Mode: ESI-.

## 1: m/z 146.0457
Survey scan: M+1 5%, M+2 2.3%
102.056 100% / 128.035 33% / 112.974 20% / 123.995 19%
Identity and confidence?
Tentatively glutamic acid, NC(CCC(=O)O)C(=O)O or a related isomer (C5H9NO4, [M-H]-). Likely class: Carboxylic acids and derivatives. tR 6.6 min. CE 35.
Candidates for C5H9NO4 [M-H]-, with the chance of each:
- glutamic acid, NC(CCC(=O)O)C(=O)O 32%
- 3-Aminopentanedioic acid, NC(CC(=O)O)CC(=O)O 3%
- none of these 65%
Assigned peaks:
- 128.035 C5H6NO3-
- 102.056 C4H8NO2-

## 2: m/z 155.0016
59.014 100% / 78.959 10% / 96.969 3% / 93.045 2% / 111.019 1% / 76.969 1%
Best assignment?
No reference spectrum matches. Ranked ion formulas (unconfirmed): C3H7O5S- (54% of fragment height); C5H4N2O2P- (60% of fragment height). The spectrum may be mixed. tR 6.6 min. CE 35.

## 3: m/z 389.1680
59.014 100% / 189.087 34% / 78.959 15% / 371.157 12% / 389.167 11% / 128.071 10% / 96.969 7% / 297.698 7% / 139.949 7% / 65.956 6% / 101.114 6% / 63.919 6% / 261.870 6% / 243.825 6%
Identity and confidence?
C15H25N4O8-; most likely C15H26N4O8 as [M-H]-. No structure assigned. This scan alone may not settle the call. The spectrum may be mixed. tR 6.6 min. CE 35.
Candidates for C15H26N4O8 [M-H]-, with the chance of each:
- alanyl-gamma-glutamyl-meso-diaminopimelic acid, CC(N)C(=O)NC(CCC(=O)NC(CCCC(N)C(=O)O)C(=O)O)C(=O)O 40%
- CC(N)C(=O)NC(CCC(=O)O)C(=O)NC(CCCC(N)C(=O)O)C(=O)O 16%
- none of these 44%
Assigned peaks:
- 389.167 C15H25N4O8- precursor
- 189.087 C7H13N2O4-
- 128.071 C6H10NO2-
- 59.014 C2H3O2-

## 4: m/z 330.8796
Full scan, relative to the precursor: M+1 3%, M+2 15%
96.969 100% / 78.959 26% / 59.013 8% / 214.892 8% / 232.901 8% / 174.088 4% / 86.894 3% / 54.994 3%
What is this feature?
Likely inorganic or metal-containing ion. tR 6.6 min. CE 35.

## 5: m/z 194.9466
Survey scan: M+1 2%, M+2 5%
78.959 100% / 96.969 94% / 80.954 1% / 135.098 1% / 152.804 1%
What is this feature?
Likely inorganic or metal-containing ion. tR 6.6 min. CE 35.

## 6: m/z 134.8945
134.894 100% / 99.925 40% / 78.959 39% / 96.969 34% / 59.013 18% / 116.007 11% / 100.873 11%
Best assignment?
Likely inorganic or metal-containing ion. This scan alone may not settle the call. tR 6.5 min. CE 35.

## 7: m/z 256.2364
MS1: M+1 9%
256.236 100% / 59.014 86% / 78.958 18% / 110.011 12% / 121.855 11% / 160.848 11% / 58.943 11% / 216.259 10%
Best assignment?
C16H31O2-; most likely C16H32O2 as [M-H]-. No structure assigned. The selected precursor is its M+1 isotope peak. tR 6.6 min. CE 35.

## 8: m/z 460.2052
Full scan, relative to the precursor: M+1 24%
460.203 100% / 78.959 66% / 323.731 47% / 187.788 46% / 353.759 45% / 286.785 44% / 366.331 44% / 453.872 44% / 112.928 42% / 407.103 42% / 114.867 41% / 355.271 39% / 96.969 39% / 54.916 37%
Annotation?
Ion formula C18H30N5O9-; adduct and structure open. This scan alone may not settle the call. Much of the strong signal is not assigned to this ion. tR 6.6 min. CE 35.

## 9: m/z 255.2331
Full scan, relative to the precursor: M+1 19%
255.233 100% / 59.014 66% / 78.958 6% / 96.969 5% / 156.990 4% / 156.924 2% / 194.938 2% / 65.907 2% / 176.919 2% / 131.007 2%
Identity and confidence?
C16H31O2-; most likely C16H32O2 as [M-H]-. No structure assigned. Likely class: Fatty Acyls. This scan alone may not settle the call. tR 6.6 min. CE 35.
Candidates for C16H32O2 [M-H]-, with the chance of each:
- Palmitic acid, CCCCCCCCCCCCCCCC(=O)O 30%
- Tetradecyl acetate, CCCCCCCCCCCCCCOC(C)=O 6%
- none of these 64%
Assigned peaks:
- 255.233 C16H31O2- precursor
- 59.014 C2H3O2-

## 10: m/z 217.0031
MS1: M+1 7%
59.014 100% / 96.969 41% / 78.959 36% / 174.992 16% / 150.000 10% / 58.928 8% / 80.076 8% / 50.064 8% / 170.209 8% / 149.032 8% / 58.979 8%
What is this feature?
Likely inorganic or metal-containing ion. This scan alone may not settle the call. tR 6.5 min. CE 35.

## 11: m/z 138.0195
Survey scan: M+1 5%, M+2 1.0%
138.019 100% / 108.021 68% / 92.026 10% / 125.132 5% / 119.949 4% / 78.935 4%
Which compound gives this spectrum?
C6H4NO3-; most likely C6H5NO3 as [M-H]-. No structure assigned. tR 6.6 min. CE 35.

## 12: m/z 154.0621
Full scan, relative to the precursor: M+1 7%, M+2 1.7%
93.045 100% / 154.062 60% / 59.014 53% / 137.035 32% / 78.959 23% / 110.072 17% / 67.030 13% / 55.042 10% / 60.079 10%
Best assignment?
Likely histidine, NC(Cc1c[nH]cn1)C(=O)O (C6H9N3O2, [M-H]-). Likely class: Carboxylic acids and derivatives. tR 6.6 min. CE 35.
Candidates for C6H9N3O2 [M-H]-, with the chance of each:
- histidine, NC(Cc1c[nH]cn1)C(=O)O 88%
- none of these 12%
Assigned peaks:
- 154.062 C6H8N3O2- precursor
- 137.035 C6H5N2O2-
- 110.072 C5H8N3-
- 93.045 C5H5N2-
- 67.030 C3H3N2-
- 59.014 C2H3O2- acetate or sugar cross-ring ion

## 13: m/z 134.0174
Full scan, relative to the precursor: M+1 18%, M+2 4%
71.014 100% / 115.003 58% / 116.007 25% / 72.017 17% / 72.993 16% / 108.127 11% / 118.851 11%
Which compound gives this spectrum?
C4H5O5-; most likely C4H6O5 as [M-H]-. No structure assigned. The selected precursor is its M+1 isotope peak. tR 6.6 min. CE 35.

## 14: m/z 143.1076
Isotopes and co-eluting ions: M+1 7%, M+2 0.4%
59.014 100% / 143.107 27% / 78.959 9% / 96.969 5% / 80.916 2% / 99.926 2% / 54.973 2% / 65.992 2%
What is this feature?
C8H15O2-; most likely C8H16O2 as [M-H]-. No structure assigned. This scan alone may not settle the call. tR 6.5 min. CE 35.
Candidates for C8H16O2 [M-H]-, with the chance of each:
- Hexyl acetate, CCCCCCOC(C)=O 16%
- octanoate, CCCCCCCC(=O)O 9%
- none of these 75%
Assigned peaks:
- 143.107 C8H15O2- precursor
- 59.014 C2H3O2-

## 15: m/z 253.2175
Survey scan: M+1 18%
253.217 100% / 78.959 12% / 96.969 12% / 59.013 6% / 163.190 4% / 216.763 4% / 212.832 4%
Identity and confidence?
Best ion formula, uncertain: C16H29O2-. tR 6.5 min. CE 35.

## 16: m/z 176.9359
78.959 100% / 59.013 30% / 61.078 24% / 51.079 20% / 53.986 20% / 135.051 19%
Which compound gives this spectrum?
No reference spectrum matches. Formula: undetermined. Precursor loses H3PO4 to 78.959. tR 6.5 min. CE 35.

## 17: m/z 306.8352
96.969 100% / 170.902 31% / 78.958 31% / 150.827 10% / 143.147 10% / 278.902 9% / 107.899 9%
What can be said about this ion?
Likely salt cluster ion: H4O8ClP2K2-. tR 6.6 min. CE 35.

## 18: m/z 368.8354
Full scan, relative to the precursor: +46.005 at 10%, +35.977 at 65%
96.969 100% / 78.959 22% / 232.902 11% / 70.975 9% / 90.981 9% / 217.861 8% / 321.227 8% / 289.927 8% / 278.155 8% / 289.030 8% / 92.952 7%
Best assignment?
Likely inorganic or metal-containing ion. tR 6.6 min. CE 35.

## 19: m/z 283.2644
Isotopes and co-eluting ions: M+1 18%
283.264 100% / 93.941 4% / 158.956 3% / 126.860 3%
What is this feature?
Best ion formula, uncertain: C18H35O2-. tR 6.6 min. CE 35.

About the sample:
Sample origin: Vibrio cholerae
MS platform: Thermo Fusion Orbitrap
Method: hilic neg
Strain: N16961 background
Material: bacterial cells
Sample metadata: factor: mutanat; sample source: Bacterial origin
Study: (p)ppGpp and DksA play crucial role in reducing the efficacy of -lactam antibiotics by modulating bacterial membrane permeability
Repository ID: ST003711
